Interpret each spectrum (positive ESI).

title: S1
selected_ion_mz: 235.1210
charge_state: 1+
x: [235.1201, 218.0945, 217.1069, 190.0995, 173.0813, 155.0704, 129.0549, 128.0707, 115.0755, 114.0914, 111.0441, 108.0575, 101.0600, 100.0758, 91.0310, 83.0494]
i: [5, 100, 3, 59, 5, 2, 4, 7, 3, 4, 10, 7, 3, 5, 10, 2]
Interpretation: Ion C10H20ClN2O2+, likely [M+H]+ of C10H19ClN2O2; structure open. Likely class: Fatty Acyls. Estimated probability 0.76. It comes off at 4.0 min.
Chance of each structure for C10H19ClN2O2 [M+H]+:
- NC(=O)CCCCC(=O)NCCCCCl (in silico) 0.14
- other 0.86

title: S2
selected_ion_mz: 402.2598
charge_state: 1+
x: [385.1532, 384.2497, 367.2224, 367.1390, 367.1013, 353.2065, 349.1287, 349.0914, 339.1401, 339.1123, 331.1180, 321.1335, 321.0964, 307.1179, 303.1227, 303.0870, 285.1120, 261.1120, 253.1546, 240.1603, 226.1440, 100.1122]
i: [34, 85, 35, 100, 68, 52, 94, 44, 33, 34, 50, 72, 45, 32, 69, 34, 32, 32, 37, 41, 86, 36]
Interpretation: Ion formula C19H36N3O6+; adduct and structure open. This scan alone may not settle the call. Some main peaks are unassigned, so the spectrum may be mixed. It comes off at 4.1 min.

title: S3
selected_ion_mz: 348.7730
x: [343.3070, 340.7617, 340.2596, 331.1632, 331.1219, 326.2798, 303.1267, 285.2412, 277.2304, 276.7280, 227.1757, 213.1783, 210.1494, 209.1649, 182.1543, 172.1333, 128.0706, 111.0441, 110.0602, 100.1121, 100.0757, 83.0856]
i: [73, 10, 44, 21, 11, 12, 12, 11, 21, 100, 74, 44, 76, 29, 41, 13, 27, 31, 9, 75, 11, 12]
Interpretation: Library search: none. Formula: undetermined. Small ions: 128.0706 C6H10NO2+, 111.0441 C6H7O2+, 100.1121 C6H14N+, 100.0757 C5H10NO+, 83.0856 C6H11+. It comes off at 4.4 min.

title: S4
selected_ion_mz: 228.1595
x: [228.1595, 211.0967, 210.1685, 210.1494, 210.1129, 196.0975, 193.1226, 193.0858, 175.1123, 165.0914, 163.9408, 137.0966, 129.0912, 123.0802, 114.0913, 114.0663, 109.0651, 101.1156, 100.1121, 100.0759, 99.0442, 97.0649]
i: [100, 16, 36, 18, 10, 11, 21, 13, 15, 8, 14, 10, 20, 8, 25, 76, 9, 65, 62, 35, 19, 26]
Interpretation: Ion formula C12H22NO3+; adduct and structure open. Estimated probability 0.99. It comes off at 4.3 min.

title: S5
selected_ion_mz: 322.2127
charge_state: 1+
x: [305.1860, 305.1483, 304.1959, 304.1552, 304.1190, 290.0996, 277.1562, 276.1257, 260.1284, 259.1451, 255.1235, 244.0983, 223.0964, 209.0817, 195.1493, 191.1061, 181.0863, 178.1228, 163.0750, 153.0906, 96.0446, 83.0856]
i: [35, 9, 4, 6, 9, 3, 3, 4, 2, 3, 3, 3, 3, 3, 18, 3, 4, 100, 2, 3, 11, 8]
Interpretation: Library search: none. Ranked ion formulas (unconfirmed): C17H28N3O3+, score 0.95. The first would be C17H27N3O3 as [M+H]+. Neutral losses: NH3 to 305.1860. Small ions: 96.0446 C5H6NO+, 83.0856 C6H11+. It comes off at 4.2 min.

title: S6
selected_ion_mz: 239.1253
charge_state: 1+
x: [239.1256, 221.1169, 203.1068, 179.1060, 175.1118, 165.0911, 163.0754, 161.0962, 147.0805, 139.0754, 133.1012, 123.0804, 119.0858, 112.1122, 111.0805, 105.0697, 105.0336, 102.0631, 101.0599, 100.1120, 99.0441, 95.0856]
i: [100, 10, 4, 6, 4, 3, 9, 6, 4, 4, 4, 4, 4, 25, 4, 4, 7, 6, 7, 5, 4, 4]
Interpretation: Ion C11H20NaO4+, likely [M+Na]+ of C11H20O4; structure open. Another ion of the same compound would help confirm this. Estimated probability 0.70. It comes off at 4.4 min.

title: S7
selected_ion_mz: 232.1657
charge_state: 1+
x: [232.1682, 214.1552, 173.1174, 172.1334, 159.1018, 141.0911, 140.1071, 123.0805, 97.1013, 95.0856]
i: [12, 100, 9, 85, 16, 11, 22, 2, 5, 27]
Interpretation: Tentative composition C10H22N3O3+. The call may need more than this one scan. Estimated probability 0.84. It comes off at 3.9 min.

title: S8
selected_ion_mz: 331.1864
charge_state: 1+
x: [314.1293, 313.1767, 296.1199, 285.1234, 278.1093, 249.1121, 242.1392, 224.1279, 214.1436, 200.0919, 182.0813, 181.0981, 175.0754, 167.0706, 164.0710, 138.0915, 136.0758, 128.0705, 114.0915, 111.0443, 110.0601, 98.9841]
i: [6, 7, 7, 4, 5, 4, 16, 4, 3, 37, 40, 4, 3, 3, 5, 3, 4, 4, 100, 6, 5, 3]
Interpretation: [M+H]+ of C15H26N2O6; a weak lead is O=C(O)CCCNC(=O)CCCCCC(=O)NCCCC(=O)O or something close to it. Likely class: Carboxylic acids and derivatives. Estimated probability 0.50. It comes off at 3.5 min.

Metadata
Source given for the study: environmental samples
Acquired on: Q Exactive
Material: reef water dissolved organic matter
Setting: coral reef
Study: Moorea2021 Diel PearlJam Recharge
MassIVE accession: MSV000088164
